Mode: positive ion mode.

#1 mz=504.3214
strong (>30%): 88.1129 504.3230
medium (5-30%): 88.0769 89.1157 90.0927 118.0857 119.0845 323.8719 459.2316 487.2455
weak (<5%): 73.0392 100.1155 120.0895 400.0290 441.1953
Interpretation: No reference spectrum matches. No confident formula. By mass alone: 118.0857 C5H12NO2+, 90.0927 C4H12NO+, 88.1129 C5H14N+, 88.0769 C4H10NO+, 73.0392 C2H5N2O+. tR 0.7 min.

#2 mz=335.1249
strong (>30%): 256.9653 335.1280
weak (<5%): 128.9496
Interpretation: Ion formula C19H20NaO4+; adduct and structure open. This ion alone may not settle the call. tR 2.7 min.

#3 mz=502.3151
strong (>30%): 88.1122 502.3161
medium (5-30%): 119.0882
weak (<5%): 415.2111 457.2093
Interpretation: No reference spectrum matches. Tentative formulas, best first: C26H48NO6S+, score 0.13. By mass alone: 88.1122 C5H14N+. tR 0.7 min.

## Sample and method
Material: lipid standards
Method: positive ion mode
Run type: standard
Data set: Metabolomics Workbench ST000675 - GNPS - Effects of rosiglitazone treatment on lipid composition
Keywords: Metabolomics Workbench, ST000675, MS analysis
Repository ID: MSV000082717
